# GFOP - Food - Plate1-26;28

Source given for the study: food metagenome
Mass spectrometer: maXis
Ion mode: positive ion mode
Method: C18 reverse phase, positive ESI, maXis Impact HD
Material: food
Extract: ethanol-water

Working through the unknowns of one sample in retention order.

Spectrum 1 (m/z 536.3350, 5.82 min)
104.107:159[C5H14NO+] 184.072:999[C5H15NO4P+] 185.079:51 500.245:92 518.322:276[C26H49NO7P+ (loss of H2O)] 519.330:133
Tentatively the lipid LPC 18:2;O (C26H50NO8P, [M+H]+).

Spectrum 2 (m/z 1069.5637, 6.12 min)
127.040:105 129.055:76[C6H9O3+] 141.019:53[C6H5O4+] 145.049:222[C6H9O4+] 147.066:54[C6H11O4+] 149.131:27 159.030:43 163.060:39 177.165:23 189.163:38 191.177:22 201.161:53 203.179:74[C15H23+] 205.160:33 215.178:27 217.165:23 217.197:78 227.178:22 287.074:25 305.085:29 309.115:37 365.324:40 405.352:199[C30H45+] 406.356:46 423.363:999[C30H47O+] 424.364:324 425.371:37 441.372:54[C30H49O2+] 442.375:27 549.392:29 567.407:148 568.409:50 581.380:47 582.387:25 599.393:81[C36H55O7+] 600.392:29
Likely Soyasaponin bg, CC1=C(O)C(=O)CC(OC2CC(C)(C)CC3C4=CCC5C6(C)CCC(OC7OC(C(=O)O)C(O)C(O)C7OC7OC(CO)C(O)C(O)C7OC7OC(C)C(O)C(O)C7O)C(C)(CO)C6CCC5(C)C4(C)CCC23C)O1 or a close isomer (C54H84O21, [M+H]+).
Structure candidates for C54H84O21 [M+H]+, most likely first: 0.72 Soyasaponin bg, CC1=C(O)C(=O)CC(OC2CC(C)(C)CC3C4=CCC5C6(C)CCC(OC7OC(C(=O)O)C(O)C(O)C7OC7OC(CO)C(O)C(O)C7OC7OC(C)C(O)C(O)C7O)C(C)(CO)C6CCC5(C)C4(C)CCC23C)O1; 0.28 none of these

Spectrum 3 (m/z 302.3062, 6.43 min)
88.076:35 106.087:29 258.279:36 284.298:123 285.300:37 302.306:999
Composition C18H40NO2+; not identified further.

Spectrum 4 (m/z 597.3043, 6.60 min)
81.069:22 95.085:32 98.984:63[H4O4P+] 107.086:26 109.100:27 121.101:35 137.131:33 155.010:134[C3H8O5P+] 161.132:22 173.021:42[C3H10O6P+] 245.225:29 261.038:44 263.235:71[C18H31O+] 335.075:48[C9H20O11P+] 337.274:999[C21H37O3+] 338.277:235 339.281:45
Tentatively the lipid LPI 18:2 (C27H49O12P, [M+H]+).

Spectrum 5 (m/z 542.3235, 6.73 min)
86.097:86[C5H12N+] 95.086:62[C7H11+] 146.981:999[C2H5NaO4P+] 164.992:91[C2H7NaO5P+] 240.093:53 245.229:64 337.274:789[C21H37O3+] 338.277:209 359.258:103[C23H35O3+] 483.250:897[C23H41NaO7P+ (loss of C3H9N)] 484.252:242 542.322:383[C26H50NNaO7P+ precursor]
Ion C26H50NNaO7P+, likely [M+Na]+ of C26H50NO7P; structure open. Class: Glycerophospholipids.

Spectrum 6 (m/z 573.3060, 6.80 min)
98.984:40[H4O4P+] 104.106:34 155.008:114 173.022:39 184.074:80 261.035:26 312.120:25 313.274:999[C19H37O3+] 314.279:172 315.279:23 335.077:28 393.238:30 483.248:27
Probably LPI 16:0, C25H49O12P, as [M+H]+.

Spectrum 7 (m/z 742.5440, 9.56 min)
99.081:40 108.087:51 115.075:52[C6H11O2+] 117.091:201[C6H13O2+] 120.969:74[C2H2O4P+] 123.119:52 133.088:91 137.108:41 157.125:89 164.008:63 165.015:52 175.133:62[C9H19O3+] 184.078:81 233.175:52[C12H25O4+] 263.234:48[C18H31O+] 306.282:136 339.293:38 340.290:35 496.327:43 576.508:97[C33H71NO4P+] 598.485:105 599.431:70 599.514:129[C36H72O4P+] 600.515:65 601.523:999 602.525:581[C35H73NO4P+] 603.533:133[C39H71O4+] 604.539:65 696.469:80 739.511:56 739.997:35 740.251:36 740.520:73 740.748:37
Ion formula probably C41H77NO8P+. A better scan would help confirm this.

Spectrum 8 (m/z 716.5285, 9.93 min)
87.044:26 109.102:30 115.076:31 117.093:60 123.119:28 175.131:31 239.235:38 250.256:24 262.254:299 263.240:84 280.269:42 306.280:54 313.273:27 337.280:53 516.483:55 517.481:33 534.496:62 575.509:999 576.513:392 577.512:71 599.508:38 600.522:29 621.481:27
Composition C39H75NO8P+; not identified further.

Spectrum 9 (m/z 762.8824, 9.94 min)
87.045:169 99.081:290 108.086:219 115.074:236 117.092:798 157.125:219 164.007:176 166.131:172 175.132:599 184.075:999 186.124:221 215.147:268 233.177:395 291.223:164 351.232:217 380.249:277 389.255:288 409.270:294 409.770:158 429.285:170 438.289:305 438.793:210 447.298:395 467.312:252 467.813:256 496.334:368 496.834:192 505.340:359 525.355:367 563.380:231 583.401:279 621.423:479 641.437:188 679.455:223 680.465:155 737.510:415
Low-mass fragments fit 99.081 C6H11O+, 87.045 C4H7O2+. No formula scored well. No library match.

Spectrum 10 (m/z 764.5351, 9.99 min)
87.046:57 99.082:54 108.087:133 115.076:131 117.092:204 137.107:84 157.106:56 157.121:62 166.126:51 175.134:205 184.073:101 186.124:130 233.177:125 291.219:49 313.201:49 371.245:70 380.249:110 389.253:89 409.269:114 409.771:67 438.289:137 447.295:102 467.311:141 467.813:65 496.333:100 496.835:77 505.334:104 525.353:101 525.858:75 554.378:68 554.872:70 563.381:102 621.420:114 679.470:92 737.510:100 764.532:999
Low-mass fragments fit 137.107 C8H13N2+, 117.092 C6H13O2+. No formula scored well. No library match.

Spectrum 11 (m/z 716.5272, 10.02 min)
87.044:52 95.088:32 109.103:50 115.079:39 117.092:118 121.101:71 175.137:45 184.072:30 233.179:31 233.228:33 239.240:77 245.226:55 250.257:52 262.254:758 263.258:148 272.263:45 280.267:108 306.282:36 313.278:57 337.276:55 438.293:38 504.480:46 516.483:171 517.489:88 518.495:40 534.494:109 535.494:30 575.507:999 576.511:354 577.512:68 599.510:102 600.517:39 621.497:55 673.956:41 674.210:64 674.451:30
Composition C39H75NO8P+; not identified further.

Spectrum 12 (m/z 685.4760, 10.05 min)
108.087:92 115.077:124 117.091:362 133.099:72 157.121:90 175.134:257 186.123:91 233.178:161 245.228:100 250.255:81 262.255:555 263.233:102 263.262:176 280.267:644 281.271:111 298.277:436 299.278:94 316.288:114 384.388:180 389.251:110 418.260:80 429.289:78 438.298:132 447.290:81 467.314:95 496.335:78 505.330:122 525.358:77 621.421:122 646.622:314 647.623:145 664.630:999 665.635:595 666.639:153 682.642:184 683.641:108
Low-mass fragments fit 117.091 C6H13O2+. No formula scored well. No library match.

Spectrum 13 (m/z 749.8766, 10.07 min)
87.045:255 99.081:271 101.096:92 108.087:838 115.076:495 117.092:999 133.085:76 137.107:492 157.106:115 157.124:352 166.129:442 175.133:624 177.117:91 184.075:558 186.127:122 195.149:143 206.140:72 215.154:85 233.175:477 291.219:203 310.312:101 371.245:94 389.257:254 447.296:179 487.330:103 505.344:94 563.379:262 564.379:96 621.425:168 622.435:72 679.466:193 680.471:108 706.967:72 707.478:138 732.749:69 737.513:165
Low-mass fragments fit 137.107 C8H13N2+, 117.092 C6H13O2+, 115.076 C6H11O2+, 99.081 C6H11O+. No formula scored well. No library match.

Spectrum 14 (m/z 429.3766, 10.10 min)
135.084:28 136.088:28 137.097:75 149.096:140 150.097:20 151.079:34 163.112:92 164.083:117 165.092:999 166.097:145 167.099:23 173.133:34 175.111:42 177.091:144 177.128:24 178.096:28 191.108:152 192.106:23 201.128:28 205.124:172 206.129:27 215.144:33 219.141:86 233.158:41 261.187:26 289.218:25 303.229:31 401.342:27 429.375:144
Low-mass fragments fit 163.112 C11H15O+, 149.096 C10H13O+, 137.097 C9H13O+. No formula scored well. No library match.

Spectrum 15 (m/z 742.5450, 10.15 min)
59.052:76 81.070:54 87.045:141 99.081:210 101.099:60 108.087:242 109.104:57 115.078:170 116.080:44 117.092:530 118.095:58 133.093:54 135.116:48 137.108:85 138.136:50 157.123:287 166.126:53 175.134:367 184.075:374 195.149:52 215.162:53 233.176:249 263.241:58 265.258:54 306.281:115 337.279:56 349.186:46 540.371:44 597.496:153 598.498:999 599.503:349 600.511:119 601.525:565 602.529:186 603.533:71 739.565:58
Mass differences fit C2H8NO4P to 601.525. Low-mass fragments fit 117.092 C6H13O2+, 99.081 C6H11O+, 81.070 C6H9+. No formula scored well. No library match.

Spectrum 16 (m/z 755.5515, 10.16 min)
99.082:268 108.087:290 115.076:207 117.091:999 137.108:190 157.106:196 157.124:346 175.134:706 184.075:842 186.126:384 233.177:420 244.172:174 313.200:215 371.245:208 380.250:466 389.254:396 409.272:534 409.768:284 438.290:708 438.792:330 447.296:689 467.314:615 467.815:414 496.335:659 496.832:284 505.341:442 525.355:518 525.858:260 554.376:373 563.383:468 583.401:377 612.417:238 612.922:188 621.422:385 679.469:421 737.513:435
Low-mass fragments fit 137.108 C8H13N2+, 117.091 C6H13O2+. No formula scored well. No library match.
